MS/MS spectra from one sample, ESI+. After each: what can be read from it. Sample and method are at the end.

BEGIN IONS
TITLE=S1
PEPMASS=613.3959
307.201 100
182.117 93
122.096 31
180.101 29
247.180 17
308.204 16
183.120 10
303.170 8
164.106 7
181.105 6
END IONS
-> The ion at 307.201 would be the monomer if this is a proton-bound dimer. By mass alone: 122.096 C8H12N+. RT 3.0 min.

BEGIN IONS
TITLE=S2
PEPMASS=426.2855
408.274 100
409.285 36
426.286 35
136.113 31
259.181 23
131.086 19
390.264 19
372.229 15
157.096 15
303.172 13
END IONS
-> Losses from the precursor: H2O to 408.274, 2 H2O to 390.264. RT 3.2 min.

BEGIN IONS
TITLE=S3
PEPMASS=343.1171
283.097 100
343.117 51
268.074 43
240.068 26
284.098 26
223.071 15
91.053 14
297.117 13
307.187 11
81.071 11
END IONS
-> Tentative composition C19H19O6+. Estimated probability 0.88. RT 3.3 min.
Peak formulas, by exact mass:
- 343.117 C19H19O6+ (precursor)
- 283.097 C17H15O4+ loss of C2H4O2
- 91.053 C7H7+
- 81.071 C6H9+

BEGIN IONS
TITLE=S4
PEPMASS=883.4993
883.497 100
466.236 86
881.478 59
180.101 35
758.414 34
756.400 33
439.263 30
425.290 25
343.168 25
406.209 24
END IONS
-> Unassigned. RT 3.3 min.

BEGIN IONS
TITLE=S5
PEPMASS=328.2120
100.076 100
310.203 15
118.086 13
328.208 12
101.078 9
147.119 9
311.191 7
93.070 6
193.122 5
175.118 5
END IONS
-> Tentative composition C17H30NO5+. The call may need more than this one scan. Estimated probability 0.67. RT 3.3 min.
Peak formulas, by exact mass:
- 328.208 C17H30NO5+ (precursor)
- 193.122 C12H17O2+ loss of C5H13NO3
- 118.086 C5H12NO2+
- 100.076 C5H10NO+
- 93.070 C7H9+

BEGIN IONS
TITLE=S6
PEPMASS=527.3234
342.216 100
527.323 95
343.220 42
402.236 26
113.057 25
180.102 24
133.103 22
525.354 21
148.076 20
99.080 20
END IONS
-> Unassigned. RT 3.3 min.

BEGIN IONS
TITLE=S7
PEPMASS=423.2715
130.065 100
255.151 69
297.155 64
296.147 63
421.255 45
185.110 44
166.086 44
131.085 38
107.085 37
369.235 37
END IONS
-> By mass alone: 166.086 C9H12NO2+, 131.085 C10H11+, 130.065 C9H8N+, 107.085 C8H11+. Commonly read as 130.065 (indole methylene), though other structures fit. RT 3.4 min.

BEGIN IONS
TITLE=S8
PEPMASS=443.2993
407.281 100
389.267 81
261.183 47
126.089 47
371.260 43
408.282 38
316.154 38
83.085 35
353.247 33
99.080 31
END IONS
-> Tentative composition C24H43O7+. RT 3.4 min.

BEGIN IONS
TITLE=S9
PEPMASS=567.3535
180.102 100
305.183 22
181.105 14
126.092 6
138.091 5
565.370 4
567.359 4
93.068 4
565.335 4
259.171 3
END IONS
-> By mass alone: 138.091 C8H12NO+, 126.092 C7H12NO+. RT 3.4 min.

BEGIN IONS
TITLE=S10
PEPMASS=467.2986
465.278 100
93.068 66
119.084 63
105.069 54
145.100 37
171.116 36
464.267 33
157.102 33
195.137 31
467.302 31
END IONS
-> Tentative composition C26H43O7+. RT 3.5 min.

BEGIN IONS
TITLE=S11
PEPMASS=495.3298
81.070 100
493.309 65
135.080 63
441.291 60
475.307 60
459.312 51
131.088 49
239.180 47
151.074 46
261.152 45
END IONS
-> Tentative composition C28H47O7+. RT 3.5 min.

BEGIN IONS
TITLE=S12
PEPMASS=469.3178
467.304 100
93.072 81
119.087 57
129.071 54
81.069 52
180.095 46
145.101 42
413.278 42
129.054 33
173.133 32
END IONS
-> By mass alone: 145.101 C11H13+, 81.069 C6H9+. RT 3.5 min.

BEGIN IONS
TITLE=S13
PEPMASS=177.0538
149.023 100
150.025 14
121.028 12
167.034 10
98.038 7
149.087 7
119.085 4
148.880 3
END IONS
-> [M+H-H2O]+ of C10H10O4; best candidate, uncertain: Monoethyl phthalate, CCOC(=O)c1ccccc1C(=O)O. This scan alone may not settle the call. Estimated probability 0.55. RT 3.6 min.
Peak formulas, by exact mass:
- 149.023 C8H5O3+ loss of C2H4
- 121.028 C7H5O2+ loss of C3H4O
Candidates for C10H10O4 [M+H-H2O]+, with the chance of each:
- Monoethyl phthalate, CCOC(=O)c1ccccc1C(=O)O, p=0.55
- not listed, p=0.45

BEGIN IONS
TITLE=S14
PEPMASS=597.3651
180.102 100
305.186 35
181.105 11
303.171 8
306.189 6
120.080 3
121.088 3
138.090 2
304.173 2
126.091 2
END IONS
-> [M+H]+ of C33H48N4O6, probably Stercobilinogen, CCC1C(=O)NC(Cc2[nH]c(Cc3[nH]c(CC4NC(=O)C(C)C4CC)c(C)c3CCC(=O)O)c(CCC(=O)O)c2C)C1C. Class: Tetrapyrroles and derivatives. Estimated probability 0.72. RT 3.6 min.
Peak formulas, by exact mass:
- 305.186 C17H25N2O3+
- 303.171 C17H23N2O3+
- 180.102 C10H14NO2+
Candidates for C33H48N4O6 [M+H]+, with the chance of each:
- Stercobilinogen, CCC1C(=O)NC(Cc2[nH]c(Cc3[nH]c(CC4NC(=O)C(C)C4CC)c(C)c3CCC(=O)O)c(CCC(=O)O)c2C)C1C, p=0.72
- not listed, p=0.28

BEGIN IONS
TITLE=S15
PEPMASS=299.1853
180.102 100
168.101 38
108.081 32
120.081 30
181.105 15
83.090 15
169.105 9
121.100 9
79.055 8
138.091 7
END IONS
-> By mass alone: 138.091 C8H12NO+, 120.081 C8H10N+. Commonly read as 120.081 (phenylalanine immonium), though other structures fit. RT 3.6 min.

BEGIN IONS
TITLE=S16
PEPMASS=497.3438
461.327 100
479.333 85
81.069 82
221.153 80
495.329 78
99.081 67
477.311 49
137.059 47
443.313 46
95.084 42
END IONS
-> Tentative composition C28H49O7+. This scan alone may not settle the call. RT 3.8 min.

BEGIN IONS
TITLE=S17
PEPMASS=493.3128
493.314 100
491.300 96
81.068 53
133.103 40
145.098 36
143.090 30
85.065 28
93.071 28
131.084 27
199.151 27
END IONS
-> Tentative composition C26H46NaO7+. RT 3.8 min.

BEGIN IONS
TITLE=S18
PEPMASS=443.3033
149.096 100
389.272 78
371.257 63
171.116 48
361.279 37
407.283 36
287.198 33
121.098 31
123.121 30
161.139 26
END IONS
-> Losses from the precursor: 2 H2O to 407.283, 3 H2O to 389.272. By mass alone: 171.116 C13H15+, 161.139 C6H17N4O+, 149.096 C10H13O+. RT 4.0 min.

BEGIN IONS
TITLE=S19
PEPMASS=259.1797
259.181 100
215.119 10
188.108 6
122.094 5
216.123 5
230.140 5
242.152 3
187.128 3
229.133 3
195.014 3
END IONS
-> Not annotated. RT 4.3 min.

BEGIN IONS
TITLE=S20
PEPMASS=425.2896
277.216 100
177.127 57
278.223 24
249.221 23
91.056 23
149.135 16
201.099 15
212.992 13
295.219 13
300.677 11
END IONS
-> Ranked ion formulas (unconfirmed): C24H41O6+, score 0.42. RT 4.7 min.

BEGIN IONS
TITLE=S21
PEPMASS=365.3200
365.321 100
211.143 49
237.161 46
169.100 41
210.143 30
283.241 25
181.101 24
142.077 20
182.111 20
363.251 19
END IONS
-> By mass alone: 169.100 C13H13+. RT 4.9 min.

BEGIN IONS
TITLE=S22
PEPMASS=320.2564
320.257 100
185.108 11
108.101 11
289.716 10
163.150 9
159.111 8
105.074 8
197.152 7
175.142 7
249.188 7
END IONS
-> Tentative composition C20H34NO2+. This scan alone may not settle the call. RT 5.0 min.

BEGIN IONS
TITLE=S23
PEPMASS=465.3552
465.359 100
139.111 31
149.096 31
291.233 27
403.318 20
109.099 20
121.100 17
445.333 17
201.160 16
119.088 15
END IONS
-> Tentative composition C28H49O5+. The call may need more than this one scan. RT 5.1 min.

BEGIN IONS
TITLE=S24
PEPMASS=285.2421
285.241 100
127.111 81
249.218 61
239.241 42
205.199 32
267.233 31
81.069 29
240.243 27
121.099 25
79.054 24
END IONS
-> The ion is C17H33O3+. RT 5.2 min.

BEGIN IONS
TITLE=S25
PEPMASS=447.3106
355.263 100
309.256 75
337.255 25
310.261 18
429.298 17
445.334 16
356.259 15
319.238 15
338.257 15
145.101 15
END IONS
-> Tentative composition C27H43O5+. This scan alone may not settle the call. Estimated probability 0.79. RT 5.4 min.
Peak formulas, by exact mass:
- 429.298 C27H41O4+ loss of H2O
- 355.263 C24H35O2+ loss of C3H8O3
- 309.256 C23H33+ loss of C4H10O5
- 145.101 C11H13+
Candidates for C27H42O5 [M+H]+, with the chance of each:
- COC(=O)CCC(C)C1CCC2C3CCC4CC(OC(C)=O)CCC4(C)C3CC(=O)C12C, p=0.10
- not listed, p=0.90

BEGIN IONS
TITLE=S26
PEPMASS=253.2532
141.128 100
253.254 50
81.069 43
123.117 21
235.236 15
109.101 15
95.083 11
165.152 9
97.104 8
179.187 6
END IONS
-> By mass alone: 141.128 C9H17O+, 109.101 C8H13+, 81.069 C6H9+. RT 5.6 min.

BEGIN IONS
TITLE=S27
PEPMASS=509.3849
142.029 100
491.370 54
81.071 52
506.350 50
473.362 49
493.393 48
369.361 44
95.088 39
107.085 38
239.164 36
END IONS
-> Losses from the precursor: 2 H2O to 473.362. RT 6.0 min.

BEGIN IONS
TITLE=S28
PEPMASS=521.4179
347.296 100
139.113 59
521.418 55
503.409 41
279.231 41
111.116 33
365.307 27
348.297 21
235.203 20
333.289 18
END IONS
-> Losses from the precursor: H2O to 503.409. By mass alone: 111.116 C8H15+. RT 6.3 min.

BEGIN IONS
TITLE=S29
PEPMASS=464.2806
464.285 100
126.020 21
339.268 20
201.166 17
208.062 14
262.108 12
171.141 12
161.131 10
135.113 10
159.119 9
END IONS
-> Tentative composition C26H42NO4S+. This scan alone may not settle the call. RT 6.5 min.

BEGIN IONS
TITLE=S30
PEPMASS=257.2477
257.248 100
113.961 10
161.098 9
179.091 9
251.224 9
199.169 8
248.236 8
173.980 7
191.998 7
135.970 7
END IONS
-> Tentative composition C16H33O2+. This scan alone may not settle the call. RT 6.7 min.

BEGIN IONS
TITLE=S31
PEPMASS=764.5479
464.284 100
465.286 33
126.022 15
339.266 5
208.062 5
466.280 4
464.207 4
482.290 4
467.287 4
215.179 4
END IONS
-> The ion is C44H78NO7S+. RT 7.0 min.

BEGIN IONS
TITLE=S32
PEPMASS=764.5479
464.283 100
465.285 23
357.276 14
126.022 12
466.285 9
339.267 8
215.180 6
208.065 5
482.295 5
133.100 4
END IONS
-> Tentatively CCCCCCCCC=CCCCCCCCC(=O)OC1CCC2(C)C(CCC3C2CC(O)C2(C)C(C(C)CCC(=O)NCCS(=O)(=O)O)CCC32)C1 or a related isomer (C44H77NO7S, [M+H]+). Class: Steroids and steroid derivatives. Estimated probability 0.52. RT 7.5 min.
Peak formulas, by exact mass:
- 464.283 C26H42NO4S+
- 339.267 C24H35O+
- 215.180 C16H23+
- 126.022 C2H8NO3S+
Candidates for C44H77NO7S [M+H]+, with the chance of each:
- CCCCCCCCC=CCCCCCCCC(=O)OC1CCC2(C)C(CCC3C2CC(O)C2(C)C(C(C)CCC(=O)NCCS(=O)(=O)O)CCC32)C1, p=0.52
- CCCCCCCCC=CCCCCCCCC(=O)OC1CC2C(CCC3CC(O)CCC32C)C2CCC(C(C)CCC(=O)NCCS(=O)(=O)O)C12C (in silico), p=0.03
- not listed, p=0.45

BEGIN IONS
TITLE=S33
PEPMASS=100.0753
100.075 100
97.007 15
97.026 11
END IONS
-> Tentative composition C5H10NO+. May be an in-source fragment. RT 7.8 min.

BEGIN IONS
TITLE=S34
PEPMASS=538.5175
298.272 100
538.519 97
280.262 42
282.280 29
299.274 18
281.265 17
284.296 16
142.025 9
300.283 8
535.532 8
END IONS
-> Tentative composition C34H68NO3+. RT 8.0 min.

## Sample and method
Species: Homo sapiens
Instrument: maXis
Run details: extract: methanol-water (1:1); material: feces; clinical group: liver cirrhosis; method: reverse phase C18, ESI positive, maXis II
Title: twin study
Keywords: fecal, NAFLD, twins
